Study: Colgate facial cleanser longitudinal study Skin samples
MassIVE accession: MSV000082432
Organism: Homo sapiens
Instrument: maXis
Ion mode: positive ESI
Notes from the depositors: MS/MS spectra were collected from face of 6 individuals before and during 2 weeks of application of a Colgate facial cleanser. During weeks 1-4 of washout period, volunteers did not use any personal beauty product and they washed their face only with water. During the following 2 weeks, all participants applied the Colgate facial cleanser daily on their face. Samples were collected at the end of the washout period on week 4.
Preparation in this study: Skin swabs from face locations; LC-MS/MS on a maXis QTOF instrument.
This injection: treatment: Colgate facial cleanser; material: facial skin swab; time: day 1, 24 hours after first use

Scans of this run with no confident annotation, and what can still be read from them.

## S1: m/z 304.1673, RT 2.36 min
97.1027:21,
159.0898:42,
180.1383:18 "C11H18NO+ loss of C5H4N2O2",
188.0690:35 "C11H10NO2+ loss of C5H12N2O",
196.1627:20,
201.1195:24,
205.0954:100 "C11H13N2O2+ loss of C5H9NO",
206.0936:15,
211.2033:15,
221.1541:17 "C14H21O2+ loss of C2HN3O",
240.1677:15,
242.1404:28,
243.1631:16,
265.1162:17,
285.1179:20,
285.8417:15,
287.1399:59 "C16H19N2O3+ loss of NH3",
288.1379:27,
288.1799:17,
289.1224:15,
302.1417:18,
304.1647:96 "C16H22N3O3+ (precursor)"
Result: [M+H]+ of C16H21N3O3; a weak lead is Val-trp, CC(C)C(N)C(=O)NC(Cc1c[nH]c2ccccc12)C(=O)O or something close to it. This scan alone may not settle the call. Estimated probability 0.69.
Ranked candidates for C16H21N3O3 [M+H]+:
Val-trp, CC(C)C(N)C(=O)NC(Cc1c[nH]c2ccccc12)C(=O)O 0.17
2-(2-aminopentanoylamino)-3-(1H-indol-3-yl)propanoic acid, CCCC(N)C(=O)NC(Cc1c[nH]c2ccccc12)C(=O)O 0.14
something else 0.69

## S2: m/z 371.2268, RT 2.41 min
89.0606:12 "C4H9O2+",
131.0748:2,
132.1008:3,
133.0858:34 "C6H13O3+",
134.0874:2,
135.0965:1,
139.1143:1,
147.0797:1,
177.1112:22 "C8H17O4+ loss of C8H18O5",
178.1162:2,
200.1023:1,
221.1411:6,
239.1521:3,
245.1269:1,
265.1566:2,
283.1819:7,
309.1852:2,
327.2065:2,
337.1661:1,
353.2185:2 "C16H33O8+ loss of H2O",
369.1880:4,
371.2275:100 "C16H35O9+ (precursor)"
Result: Composition C16H35O9+; not identified further. This scan alone may not settle the call. Estimated probability 0.94.

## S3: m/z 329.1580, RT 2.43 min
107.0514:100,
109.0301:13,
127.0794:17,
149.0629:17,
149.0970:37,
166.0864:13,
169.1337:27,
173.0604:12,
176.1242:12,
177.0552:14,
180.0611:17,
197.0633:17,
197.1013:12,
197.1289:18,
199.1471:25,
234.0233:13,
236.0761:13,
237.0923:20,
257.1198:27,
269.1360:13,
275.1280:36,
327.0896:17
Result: Best ion formula, uncertain: C16H25O7+. This scan alone may not settle the call. Some main peaks are unassigned, so the spectrum may be mixed.

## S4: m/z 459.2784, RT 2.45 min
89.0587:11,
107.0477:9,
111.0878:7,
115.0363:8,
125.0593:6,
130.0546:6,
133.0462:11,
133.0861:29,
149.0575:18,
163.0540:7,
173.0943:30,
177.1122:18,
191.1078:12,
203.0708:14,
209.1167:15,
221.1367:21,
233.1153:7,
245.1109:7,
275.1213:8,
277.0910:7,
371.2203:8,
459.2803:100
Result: Best ion formula, uncertain: C20H43O11+.

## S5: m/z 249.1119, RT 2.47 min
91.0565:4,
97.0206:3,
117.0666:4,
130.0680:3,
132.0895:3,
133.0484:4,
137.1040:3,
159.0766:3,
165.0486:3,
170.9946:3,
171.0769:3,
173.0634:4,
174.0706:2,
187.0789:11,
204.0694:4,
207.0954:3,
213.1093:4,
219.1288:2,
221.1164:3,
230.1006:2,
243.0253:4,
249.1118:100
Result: Best ion formula, uncertain: C14H17O4+.

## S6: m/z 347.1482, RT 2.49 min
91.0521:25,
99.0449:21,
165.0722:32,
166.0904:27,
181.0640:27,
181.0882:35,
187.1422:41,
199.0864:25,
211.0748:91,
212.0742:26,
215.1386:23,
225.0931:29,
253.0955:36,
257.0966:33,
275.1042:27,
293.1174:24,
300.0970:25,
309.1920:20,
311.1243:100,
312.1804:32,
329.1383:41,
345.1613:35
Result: C19H23O6+; most likely C19H22O6 as [M+H]+. No structure assigned.

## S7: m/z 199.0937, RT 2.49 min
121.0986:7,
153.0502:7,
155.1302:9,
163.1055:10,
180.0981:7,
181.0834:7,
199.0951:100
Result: Composition C8H16NaO4+; not identified further. Another ion of the same compound would help confirm this.

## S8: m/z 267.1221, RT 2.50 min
139.0808:3,
149.0926:4,
153.0726:4,
161.0994:3,
162.0629:4,
173.1008:3,
185.0523:3,
185.0972:4,
187.0772:5,
189.0534:4 "C11H9O3+ loss of C3H10O2",
189.0889:5,
201.1237:3,
204.0850:3,
207.0982:4,
221.1644:4,
231.1028:7 "C14H15O3+ loss of 2 H2O",
249.1111:100 "C14H17O4+ loss of H2O",
249.1507:3,
250.1138:14,
251.1238:3,
259.1227:4,
265.1473:5
Result: C14H19O5+; most likely C14H18O5 as [M+H]+. No structure assigned. This scan alone may not settle the call. Estimated probability 0.77.

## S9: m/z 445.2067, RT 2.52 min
133.0814:8,
145.0548:8,
147.0780:6,
176.1055:6,
190.0887:5,
193.0819:8,
193.1104:7,
195.1051:7,
207.1229:6 "C9H19O5+",
216.0762:7,
218.1246:5,
247.0766:6,
247.1374:29,
248.1322:7,
265.1439:100 "C15H21O4+ loss of C6H12O6",
266.1440:22,
267.1515:6,
283.1696:5 "C19H23O2+ loss of C2H10O8",
317.1353:6,
383.2192:8,
412.2212:5,
429.2444:18
Result: C21H33O10+; most likely C21H32O10 as [M+H]+. No structure assigned. Estimated probability 0.72.
Ranked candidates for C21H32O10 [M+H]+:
dihydrophaseic acid 4-O-glucoside, CC(C=CC1(O)C2(C)COC1(C)CC(OC1OC(CO)C(O)C(O)C1O)C2)=CC(=O)O 0.18
something else 0.82

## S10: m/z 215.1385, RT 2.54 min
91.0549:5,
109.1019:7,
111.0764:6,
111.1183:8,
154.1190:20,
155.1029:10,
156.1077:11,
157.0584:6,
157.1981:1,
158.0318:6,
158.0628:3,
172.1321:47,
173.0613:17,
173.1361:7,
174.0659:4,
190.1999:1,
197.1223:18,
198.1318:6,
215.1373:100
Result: Composition C10H19N2O3+; not identified further. This scan alone may not settle the call.

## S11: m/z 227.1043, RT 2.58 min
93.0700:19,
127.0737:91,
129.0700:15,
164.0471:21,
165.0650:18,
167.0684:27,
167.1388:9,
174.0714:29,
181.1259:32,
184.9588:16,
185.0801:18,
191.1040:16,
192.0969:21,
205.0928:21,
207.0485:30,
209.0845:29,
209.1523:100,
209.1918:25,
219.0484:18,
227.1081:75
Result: Fragments with one fitting formula: 129.0700 C10H9+, 93.0700 C7H9+.

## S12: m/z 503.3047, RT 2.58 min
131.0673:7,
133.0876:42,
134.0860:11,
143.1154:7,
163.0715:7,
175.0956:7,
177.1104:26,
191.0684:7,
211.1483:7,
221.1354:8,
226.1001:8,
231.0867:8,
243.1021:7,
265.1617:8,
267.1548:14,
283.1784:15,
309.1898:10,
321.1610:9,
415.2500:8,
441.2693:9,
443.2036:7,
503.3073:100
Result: Composition C22H47O12+; not identified further.

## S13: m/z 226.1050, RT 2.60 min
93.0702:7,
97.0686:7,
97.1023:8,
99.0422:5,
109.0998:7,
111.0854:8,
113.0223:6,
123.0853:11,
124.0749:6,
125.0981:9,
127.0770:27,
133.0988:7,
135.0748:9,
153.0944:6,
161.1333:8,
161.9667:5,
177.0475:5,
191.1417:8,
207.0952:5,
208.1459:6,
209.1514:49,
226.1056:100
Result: Composition C9H17NNaO4+; not identified further. Another ion of the same compound would help confirm this.

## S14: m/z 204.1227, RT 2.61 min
86.0962:3,
87.0442:1,
102.0507:2,
105.0395:1,
107.0441:2,
132.1032:7,
133.1020:2,
143.1092:1,
158.1172:100 "C8H16NO2+ loss of CH2O2",
159.1223:5,
169.0841:1,
185.1234:1,
186.1117:16 "C9H16NO3+ loss of H2O",
186.9629:1,
187.1072:2,
192.0844:2,
204.1232:63 "C9H18NO4+ (precursor)"
Result: Composition C9H18NO4+; not identified further. Class: Carboxylic acids and derivatives. This scan alone may not settle the call. Estimated probability 0.98.

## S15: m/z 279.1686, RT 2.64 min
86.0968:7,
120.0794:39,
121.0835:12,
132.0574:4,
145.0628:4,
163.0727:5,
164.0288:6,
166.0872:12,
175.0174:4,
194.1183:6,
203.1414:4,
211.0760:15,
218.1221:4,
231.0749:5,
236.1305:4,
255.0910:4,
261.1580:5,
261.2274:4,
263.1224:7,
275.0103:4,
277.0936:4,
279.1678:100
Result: C15H23N2O3+; most likely C15H22N2O3 as [M+H]+. No structure assigned.

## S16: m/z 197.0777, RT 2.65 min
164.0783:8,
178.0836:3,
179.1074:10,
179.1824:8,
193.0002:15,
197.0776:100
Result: Best ion formula, uncertain: C8H14NaO4+. This scan alone may not settle the call.

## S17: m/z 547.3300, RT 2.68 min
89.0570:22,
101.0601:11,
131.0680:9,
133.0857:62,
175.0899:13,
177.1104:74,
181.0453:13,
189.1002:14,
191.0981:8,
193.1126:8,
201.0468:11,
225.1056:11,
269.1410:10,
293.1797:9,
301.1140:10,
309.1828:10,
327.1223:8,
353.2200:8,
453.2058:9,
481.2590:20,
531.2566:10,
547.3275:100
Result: Composition C24H51O13+; not identified further. This scan alone may not settle the call.

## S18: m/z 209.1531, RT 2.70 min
93.0672:13,
99.0799:20 "C6H11O+ loss of C7H10O",
107.0860:19 "C8H11+ loss of C5H10O2",
111.0815:30 "C7H11O+ loss of C6H10O",
123.0810:19 "C8H11O+ loss of C5H10O",
125.0950:17 "C8H13O+ loss of C5H8O",
127.0741:28 "C7H11O2+ loss of C6H10",
133.1023:33 "C10H13+ loss of C3H8O2",
134.0372:23,
151.1034:16,
154.0967:14,
155.1058:15 "C9H15O2+ loss of C4H6",
166.1191:20,
173.1277:18,
190.0919:17,
191.1134:14,
191.1496:19,
209.1531:100 "C13H21O2+ (precursor)"
Result: C13H21O2+; most likely C13H20O2 as [M+H]+. No structure assigned. Estimated probability 0.83.
Ranked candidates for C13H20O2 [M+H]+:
CC(=O)C=CC12OC1(C)CCCC2(C)C 0.38
CC1CC=C2C(C)(C)CC(=O)CC2(C)O1 0.09
2,5-dimethyl-6-[(2E)-3-methylpenta-2,4-dienyl]oxan-3-one, C=CC(C)=CCC1OC(C)C(=O)CC1C 0.04
something else 0.49

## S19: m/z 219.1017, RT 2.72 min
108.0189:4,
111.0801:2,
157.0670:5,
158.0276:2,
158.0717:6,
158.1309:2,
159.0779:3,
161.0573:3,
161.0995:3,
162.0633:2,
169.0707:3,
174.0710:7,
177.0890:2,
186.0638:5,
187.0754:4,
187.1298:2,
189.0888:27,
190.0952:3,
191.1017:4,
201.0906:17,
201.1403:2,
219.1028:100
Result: Composition C13H15O3+; not identified further. This scan alone may not settle the call.

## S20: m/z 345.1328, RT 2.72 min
181.0494:100 "C9H9O4+ loss of C10H12O2",
182.0520:21,
183.0780:10,
188.1292:15,
199.0645:17,
211.0766:61 "C14H11O2+ loss of C5H10O4",
212.0785:14,
213.1611:49,
215.1416:38 "C15H19O+ loss of C4H2O5",
221.0947:11 "C16H13O+ loss of C3H8O5",
225.0915:42 "C15H13O2+ loss of C4H8O4",
226.0972:16,
263.1061:15 "C18H15O2+ loss of CH6O4",
267.1013:16 "C17H15O3+ loss of C2H6O3",
291.1060:27,
309.1129:46 "C19H17O4+ loss of 2 H2O",
311.1834:10,
311.2283:11,
325.0892:24,
327.1270:19,
343.1153:10,
345.1351:14 "C19H21O6+ (precursor)"
Result: C19H21O6+; most likely C19H20O6 as [M+H]+. No structure assigned. Estimated probability 0.80.

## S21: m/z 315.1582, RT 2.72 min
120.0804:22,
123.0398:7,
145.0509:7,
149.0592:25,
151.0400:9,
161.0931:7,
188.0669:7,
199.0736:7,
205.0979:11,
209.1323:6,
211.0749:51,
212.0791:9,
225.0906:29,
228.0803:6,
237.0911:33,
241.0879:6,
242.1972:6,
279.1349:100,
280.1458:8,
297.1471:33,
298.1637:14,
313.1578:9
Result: Mass differences fit H2O to 297.1471. Fragments with one fitting formula: 120.0804 C8H10N+.

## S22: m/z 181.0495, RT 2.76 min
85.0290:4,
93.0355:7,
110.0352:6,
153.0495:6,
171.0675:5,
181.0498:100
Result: Composition C9H9O4+; not identified further.
